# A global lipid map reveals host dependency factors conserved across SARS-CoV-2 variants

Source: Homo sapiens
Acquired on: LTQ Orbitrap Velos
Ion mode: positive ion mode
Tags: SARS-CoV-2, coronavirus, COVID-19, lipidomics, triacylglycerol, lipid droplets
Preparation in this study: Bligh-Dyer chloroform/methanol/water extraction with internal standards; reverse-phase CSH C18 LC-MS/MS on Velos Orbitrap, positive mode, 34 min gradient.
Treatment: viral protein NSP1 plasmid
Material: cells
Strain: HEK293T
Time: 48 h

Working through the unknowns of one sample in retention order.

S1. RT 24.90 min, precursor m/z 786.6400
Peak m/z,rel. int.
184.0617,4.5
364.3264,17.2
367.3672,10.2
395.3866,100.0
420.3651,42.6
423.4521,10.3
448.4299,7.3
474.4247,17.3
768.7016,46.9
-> Ion formula C45H89NO7P+; adduct and structure open. This scan alone may not settle the call.

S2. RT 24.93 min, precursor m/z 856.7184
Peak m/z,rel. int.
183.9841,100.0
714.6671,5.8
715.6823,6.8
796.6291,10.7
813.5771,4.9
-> Tentative composition C50H99NO7P+. This scan alone may not settle the call. Much of the strong signal is not assigned to this ion.

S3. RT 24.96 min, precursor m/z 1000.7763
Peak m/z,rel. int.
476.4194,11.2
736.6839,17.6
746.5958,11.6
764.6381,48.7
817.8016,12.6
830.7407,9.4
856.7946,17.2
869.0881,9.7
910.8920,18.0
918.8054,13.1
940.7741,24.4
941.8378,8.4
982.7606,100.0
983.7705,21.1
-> Tentative composition C60H107NO8P+. This scan alone may not settle the call.

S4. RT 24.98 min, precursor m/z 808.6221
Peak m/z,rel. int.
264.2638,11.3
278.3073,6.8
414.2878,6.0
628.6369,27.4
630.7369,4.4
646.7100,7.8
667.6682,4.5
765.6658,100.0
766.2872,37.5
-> Tentative composition C47H87NO7P+. This scan alone may not settle the call. Much of the strong signal is not assigned to this ion.

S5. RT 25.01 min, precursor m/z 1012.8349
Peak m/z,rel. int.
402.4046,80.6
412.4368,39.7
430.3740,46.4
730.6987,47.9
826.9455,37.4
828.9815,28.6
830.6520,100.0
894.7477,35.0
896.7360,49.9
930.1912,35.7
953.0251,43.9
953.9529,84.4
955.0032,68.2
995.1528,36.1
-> Tentative composition C66H110NO6+.

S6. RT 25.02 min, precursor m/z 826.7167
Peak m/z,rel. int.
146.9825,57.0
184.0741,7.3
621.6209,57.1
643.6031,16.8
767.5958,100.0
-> Tentative composition C49H96NO8+. This scan alone may not settle the call. Much of the strong signal is not assigned to this ion.

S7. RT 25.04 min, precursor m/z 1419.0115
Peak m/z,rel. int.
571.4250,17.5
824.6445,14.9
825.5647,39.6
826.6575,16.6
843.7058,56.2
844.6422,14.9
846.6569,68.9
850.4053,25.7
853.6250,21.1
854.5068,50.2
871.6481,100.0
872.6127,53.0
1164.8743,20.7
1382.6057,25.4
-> Tentative composition C77H146NO17P2+. Much of the strong signal is not assigned to this ion.

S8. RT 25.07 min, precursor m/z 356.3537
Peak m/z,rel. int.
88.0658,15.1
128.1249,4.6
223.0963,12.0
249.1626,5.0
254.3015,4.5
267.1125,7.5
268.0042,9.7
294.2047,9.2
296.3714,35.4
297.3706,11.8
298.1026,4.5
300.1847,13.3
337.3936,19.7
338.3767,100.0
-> Tentative composition C22H46NO2+. Much of the strong signal is not assigned to this ion.

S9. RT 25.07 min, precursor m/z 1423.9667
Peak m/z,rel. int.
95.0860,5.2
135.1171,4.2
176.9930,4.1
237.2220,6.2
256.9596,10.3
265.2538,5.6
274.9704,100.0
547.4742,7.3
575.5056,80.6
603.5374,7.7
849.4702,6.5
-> Tentatively the lipid CL 68:4 (C77H142O17P2, [M+Na]+).
Peaks: 95.0860 C7H11+; 135.1171 C10H15+; 176.9930 C3H7NaO5P+; 237.2220 C16H29O+; 256.9596 C3H8NaO8P2+; 265.2538 C18H33O+; 274.9704 C3H10NaO9P2+

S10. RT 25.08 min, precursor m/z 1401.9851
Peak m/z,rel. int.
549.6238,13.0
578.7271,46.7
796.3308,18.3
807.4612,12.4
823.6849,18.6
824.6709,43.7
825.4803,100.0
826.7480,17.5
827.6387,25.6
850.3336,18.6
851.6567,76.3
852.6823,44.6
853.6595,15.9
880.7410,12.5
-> Tentative composition C77H143O17P2+. Another ion of the same compound would help confirm this. Much of the strong signal is not assigned to this ion.

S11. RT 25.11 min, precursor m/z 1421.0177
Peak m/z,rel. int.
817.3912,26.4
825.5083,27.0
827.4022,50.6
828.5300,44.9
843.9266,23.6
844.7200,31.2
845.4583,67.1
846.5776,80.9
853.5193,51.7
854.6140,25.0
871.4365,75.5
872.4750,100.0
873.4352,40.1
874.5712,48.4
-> Tentative composition C77H146NO17P2+. The selected precursor is its M+2 isotope peak.

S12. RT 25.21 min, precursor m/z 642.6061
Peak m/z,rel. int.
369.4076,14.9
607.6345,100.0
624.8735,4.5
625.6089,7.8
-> Ion formula C39H80NO5+; adduct and structure open. This scan alone may not settle the call. Much of the strong signal is not assigned to this ion.

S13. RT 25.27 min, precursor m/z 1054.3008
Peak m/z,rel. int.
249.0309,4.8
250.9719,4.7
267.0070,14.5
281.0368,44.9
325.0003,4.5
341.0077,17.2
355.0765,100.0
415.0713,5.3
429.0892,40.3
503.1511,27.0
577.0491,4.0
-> Reads as siloxane background ion. This scan alone may not settle the call.

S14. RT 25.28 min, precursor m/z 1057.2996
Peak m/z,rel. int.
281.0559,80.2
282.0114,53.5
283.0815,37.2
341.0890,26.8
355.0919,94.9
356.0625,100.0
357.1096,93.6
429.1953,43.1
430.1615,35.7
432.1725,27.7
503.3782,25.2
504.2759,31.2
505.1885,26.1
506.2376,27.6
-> Reads as siloxane background ion. This scan alone may not settle the call.

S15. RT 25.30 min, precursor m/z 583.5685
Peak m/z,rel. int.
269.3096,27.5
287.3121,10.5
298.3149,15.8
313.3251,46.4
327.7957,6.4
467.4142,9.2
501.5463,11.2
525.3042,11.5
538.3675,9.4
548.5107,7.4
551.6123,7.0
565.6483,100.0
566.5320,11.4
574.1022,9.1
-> Ion formula C37H75O4+; adduct and structure open. This scan alone may not settle the call. Much of the strong signal is not assigned to this ion.
